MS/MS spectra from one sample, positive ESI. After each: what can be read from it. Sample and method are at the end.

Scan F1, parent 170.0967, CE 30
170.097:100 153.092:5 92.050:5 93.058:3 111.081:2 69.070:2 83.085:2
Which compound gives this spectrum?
The ion is C12H12N+. RT = 135 s

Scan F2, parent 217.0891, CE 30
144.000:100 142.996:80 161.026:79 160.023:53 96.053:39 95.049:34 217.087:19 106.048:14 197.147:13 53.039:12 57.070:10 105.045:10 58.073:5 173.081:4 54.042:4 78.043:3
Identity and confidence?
Likely magnesium adduct ion: MgC4H16N3O4Na+. Confidence 0.55. RT = 136 s

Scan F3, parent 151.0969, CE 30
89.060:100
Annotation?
Likely formula C6H14O4 ([M+H]+, ion C6H15O4+). Confidence 0.80. RT = 139 s.
Fragment ions: m/z 89.060 C4H9O2+ (C2H6O2 lost)
Candidates for C6H14O4 [M+H]+, with the chance of each: Triethylene glycol, OCCOCCOCCO (11%); not listed (89%)

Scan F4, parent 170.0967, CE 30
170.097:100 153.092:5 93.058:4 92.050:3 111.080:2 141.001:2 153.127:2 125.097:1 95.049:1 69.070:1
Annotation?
The ion is C12H12N+. RT = 139 s

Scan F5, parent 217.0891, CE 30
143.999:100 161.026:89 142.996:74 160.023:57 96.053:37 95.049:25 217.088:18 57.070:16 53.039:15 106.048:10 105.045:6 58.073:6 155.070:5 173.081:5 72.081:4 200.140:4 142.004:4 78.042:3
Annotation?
Likely magnesium adduct ion: MgC4H16N3O4Na+. Confidence 0.55. RT = 140 s

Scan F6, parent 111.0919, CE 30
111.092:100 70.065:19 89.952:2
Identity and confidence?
The ion is C6H11N2+. This scan alone may not settle the call. Confidence 0.97. RT = 142 s.
Fragment ions: m/z 70.065 C4H8N+ (C2H3N lost); m/z 111.092 C6H11N2+ precursor

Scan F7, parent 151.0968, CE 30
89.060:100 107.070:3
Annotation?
Likely formula C6H14O4 ([M+H]+, ion C6H15O4+). Confidence 0.77. RT = 142 s.
Fragment ions: m/z 89.060 C4H9O2+ (C2H6O2 lost)
Candidates for C6H14O4 [M+H]+, with the chance of each: Triethylene glycol, OCCOCCOCCO (41%); not listed (59%)

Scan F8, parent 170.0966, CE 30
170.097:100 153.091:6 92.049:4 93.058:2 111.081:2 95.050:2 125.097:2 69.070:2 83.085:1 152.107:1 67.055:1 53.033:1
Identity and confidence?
The ion is C12H12N+. RT = 143 s

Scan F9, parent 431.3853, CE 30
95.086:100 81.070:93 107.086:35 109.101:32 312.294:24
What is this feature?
Low-mass fragments fit 109.101 C8H13+, 107.086 C8H11+, 95.086 C7H11+, 81.070 C6H9+. Formula candidates: C24H51N2O4+, score 0.40. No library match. RT = 143 s

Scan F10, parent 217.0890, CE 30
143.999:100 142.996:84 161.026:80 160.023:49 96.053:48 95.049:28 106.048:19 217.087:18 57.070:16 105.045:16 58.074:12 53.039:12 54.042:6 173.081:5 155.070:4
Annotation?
Likely magnesium adduct ion: MgC4H16N3O4Na+. Confidence 0.55. RT = 143 s

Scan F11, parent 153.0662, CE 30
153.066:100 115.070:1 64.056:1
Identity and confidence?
The ion is C7H9N2O2+. This scan alone may not settle the call. RT = 143 s

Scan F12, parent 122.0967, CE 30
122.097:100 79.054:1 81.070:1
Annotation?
The ion is C8H12N+. This scan alone may not settle the call. Confidence 0.98. RT = 144 s.
Fragment ions: m/z 79.054 C6H7+ (C2H5N lost); m/z 81.070 C6H9+ (C2H3N lost); m/z 122.097 C8H12N+ precursor

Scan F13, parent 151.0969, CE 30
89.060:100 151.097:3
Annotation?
Likely formula C6H14O4 ([M+H]+, ion C6H15O4+). Confidence 0.85. RT = 145 s.
Fragment ions: m/z 89.060 C4H9O2+ (C2H6O2 lost); m/z 151.097 C6H15O4+ precursor
Candidates for C6H14O4 [M+H]+, with the chance of each: Triethylene glycol, OCCOCCOCCO (41%); not listed (59%)

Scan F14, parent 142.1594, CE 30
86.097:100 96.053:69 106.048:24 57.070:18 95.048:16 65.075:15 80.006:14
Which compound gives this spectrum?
The ion is C9H20N+. Some main peaks are unassigned, so the spectrum may be mixed. RT = 146 s

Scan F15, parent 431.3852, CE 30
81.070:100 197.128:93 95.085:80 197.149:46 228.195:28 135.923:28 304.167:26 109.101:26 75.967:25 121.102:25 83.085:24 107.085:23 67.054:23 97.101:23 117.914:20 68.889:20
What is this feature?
Low-mass fragments fit 121.102 C9H13+, 109.101 C8H13+, 97.101 C7H13+, 95.085 C7H11+, 83.085 C6H11+, 81.070 C6H9+, 67.054 C5H7+. No confident formula. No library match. RT = 146 s

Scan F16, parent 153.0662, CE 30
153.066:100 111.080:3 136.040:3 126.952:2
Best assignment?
The ion is C7H9N2O2+. RT = 146 s

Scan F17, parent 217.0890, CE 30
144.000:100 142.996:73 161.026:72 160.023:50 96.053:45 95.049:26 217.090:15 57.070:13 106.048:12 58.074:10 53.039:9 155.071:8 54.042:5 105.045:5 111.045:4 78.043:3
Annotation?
Likely magnesium adduct ion: MgC4H16N3O4Na+. Confidence 0.55. RT = 147 s

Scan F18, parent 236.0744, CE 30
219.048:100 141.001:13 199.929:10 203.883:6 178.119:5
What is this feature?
Ion formula probably C12H14NO2S+. Confidence 0.68. RT = 147 s.
Fragment ions: m/z 141.001 C6H5O2S+ (C6H9N lost); m/z 219.048 C12H11O2S+ (NH3 lost)

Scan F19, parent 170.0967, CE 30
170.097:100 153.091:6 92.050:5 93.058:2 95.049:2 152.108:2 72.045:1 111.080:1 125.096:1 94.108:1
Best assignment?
The ion is C12H12N+. RT = 148 s

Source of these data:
Sample origin: Homo sapiens
Instrument: Thermo Q Exactive Plus Orbitrap
Study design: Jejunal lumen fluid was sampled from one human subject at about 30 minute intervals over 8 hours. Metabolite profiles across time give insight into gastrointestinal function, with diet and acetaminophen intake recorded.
Material: jejunum lumen supernatant
Time: time point 19
Method: HILIC, positive mode
Run details: factor: Time point 19
Title: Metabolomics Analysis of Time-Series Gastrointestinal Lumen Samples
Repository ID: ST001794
